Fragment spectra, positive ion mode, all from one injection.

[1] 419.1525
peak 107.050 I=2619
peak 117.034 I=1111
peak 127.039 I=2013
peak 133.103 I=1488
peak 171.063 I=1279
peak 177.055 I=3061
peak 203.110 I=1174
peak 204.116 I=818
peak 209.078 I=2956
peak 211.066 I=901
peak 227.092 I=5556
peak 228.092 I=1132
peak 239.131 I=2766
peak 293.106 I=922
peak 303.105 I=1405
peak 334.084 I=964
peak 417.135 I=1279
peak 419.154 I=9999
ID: Ranked ion formulas (unconfirmed): C23H20FN4O3+ (100% of fragment height). Under C23H20FN4O3+: fragment formulas: 303.105 C18H12FN4+, 228.092 C13H11FN3+, 211.066 C13H8FN2+, 177.055 C10H9O3+, 127.039 C6H7O3+. RT = 92 s

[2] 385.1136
peak 85.028 I=1035 C4H5O2+
peak 97.025 I=576
peak 107.048 I=3371 C7H7O+
peak 145.027 I=2551 C9H5O2+
peak 146.035 I=480
peak 169.047 I=470
peak 176.068 I=619
peak 177.053 I=9999 C10H9O3+
peak 178.058 I=1505
peak 209.080 I=1451 C11H13O4+
peak 215.057 I=854
peak 222.077 I=1345
peak 233.080 I=640 C13H13O4+
peak 251.094 I=576
peak 263.118 I=683
peak 268.075 I=470
peak 383.125 I=597
peak 385.115 I=6113 C17H21O10+ precursor
ID: C17H21O10+; most likely C17H20O10 as [M+H]+. No structure assigned. A better scan would help confirm this. RT = 92 s

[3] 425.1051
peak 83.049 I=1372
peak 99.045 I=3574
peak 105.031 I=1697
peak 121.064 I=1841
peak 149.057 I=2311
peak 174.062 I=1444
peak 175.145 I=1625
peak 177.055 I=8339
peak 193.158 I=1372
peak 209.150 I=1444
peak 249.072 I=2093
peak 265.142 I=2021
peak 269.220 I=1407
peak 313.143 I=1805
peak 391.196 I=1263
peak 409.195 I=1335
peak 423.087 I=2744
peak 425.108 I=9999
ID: Ion formula probably C17H22NaO11+. This ion alone may not settle the call. RT = 93 s

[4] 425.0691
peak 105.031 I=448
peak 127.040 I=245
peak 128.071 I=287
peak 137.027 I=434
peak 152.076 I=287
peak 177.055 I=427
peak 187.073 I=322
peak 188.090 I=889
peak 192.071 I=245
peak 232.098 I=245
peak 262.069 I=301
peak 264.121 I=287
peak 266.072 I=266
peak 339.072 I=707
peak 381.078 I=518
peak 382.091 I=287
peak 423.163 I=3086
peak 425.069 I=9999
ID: Composition C16H18NaO12+; not identified further. This ion alone may not settle the call. RT = 98 s

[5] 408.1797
peak 83.085 I=1847 C6H11+
peak 144.010 I=2167 C5H6NO2S+
peak 145.029 I=1348 C9H5O2+
peak 159.084 I=3945 C8H15OS+
peak 162.021 I=9999 C5H8NO3S+
peak 174.094 I=1459 C8H16NOS+
peak 177.056 I=5278
peak 199.035 I=2971 C7H7N2O5+
peak 233.025 I=2888
peak 259.078 I=1222 C15H15O2S+
peak 259.111 I=5956 C11H19N2O3S+
peak 260.115 I=1611
peak 262.112 I=3332 C11H20NO4S+
peak 277.118 I=1639 C14H17N2O4+
peak 279.136 I=5165 C11H23N2O4S+
peak 333.146 I=1374 C14H25N2O5S+ (C2H5NO2 lost)
peak 406.161 I=4582
peak 408.177 I=8276 C16H30N3O7S+ precursor
ID: [M+H]+ of C16H29N3O7S; a weak lead is CCCC(CCO)SCC(NC(=O)CCC(N)C(=O)O)C(=O)NCC(=O)O or something close to it. Class: Carboxylic acids and derivatives. RT = 107 s.
Structure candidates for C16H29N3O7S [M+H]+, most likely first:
  CCCC(CCO)SCC(NC(=O)CCC(N)C(=O)O)C(=O)NCC(=O)O 0.23
  something else 0.77

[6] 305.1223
peak 99.045 I=550 C5H7O2+
peak 109.030 I=657
peak 127.038 I=9999 C6H7O3+
peak 128.039 I=1086
peak 145.026 I=2339
peak 147.044 I=1177 C9H7O2+
peak 171.046 I=535
peak 177.053 I=5273 C10H9O3+
peak 178.057 I=718
peak 213.050 I=550
peak 223.092 I=535
peak 231.051 I=2431 C9H11O7+ (C4H10O lost)
peak 259.097 I=1345
peak 266.073 I=535
peak 274.094 I=1636
peak 280.048 I=1560
peak 281.019 I=718
peak 303.117 I=642
ID: Ion formula probably C13H21O8+. A better scan would help confirm this. RT = 110 s

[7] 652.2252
peak 145.029 I=890 C9H5O2+
peak 177.055 I=1605 C10H9O3+
peak 247.057 I=1373
peak 264.086 I=2069 C13H14NO5+
peak 271.086 I=890
peak 337.104 I=2186 C20H17O5+
peak 340.144 I=1315
peak 365.104 I=1141
peak 366.117 I=909 C17H20NO8+
peak 382.134 I=2629 C14H24NO11+
peak 400.146 I=1741 C14H26NO12+
peak 424.138 I=1412 C23H22NO7+
peak 484.155 I=1432
peak 485.161 I=1083
peak 502.170 I=1760 C25H28NO10+
peak 516.171 I=1102 C22H30NO13+
peak 650.204 I=1566
peak 652.220 I=9999 C30H38NO15+ precursor
ID: C30H38NO15+; most likely C30H37NO15 as [M+H]+. No structure assigned. A better scan would help confirm this. RT = 113 s

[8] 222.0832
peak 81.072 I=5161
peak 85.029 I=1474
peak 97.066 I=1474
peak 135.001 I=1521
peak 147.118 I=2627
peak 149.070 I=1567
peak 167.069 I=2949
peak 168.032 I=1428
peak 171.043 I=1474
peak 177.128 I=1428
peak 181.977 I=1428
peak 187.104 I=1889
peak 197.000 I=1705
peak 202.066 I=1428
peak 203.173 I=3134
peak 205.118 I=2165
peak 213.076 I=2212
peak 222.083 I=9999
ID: No annotation. RT = 114 s

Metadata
Species: Citrus sinensis
Acquired on: maXis 4G
Preparation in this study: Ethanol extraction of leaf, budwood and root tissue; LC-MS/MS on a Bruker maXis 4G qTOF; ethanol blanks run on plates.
Strain: Parson Brown scion
Disease rating: 1.5
Setting: orchard grove
Material: Leaf
Extract: ethanol
Health: Survivor
Genotype: rootstock Sour Orange
Title: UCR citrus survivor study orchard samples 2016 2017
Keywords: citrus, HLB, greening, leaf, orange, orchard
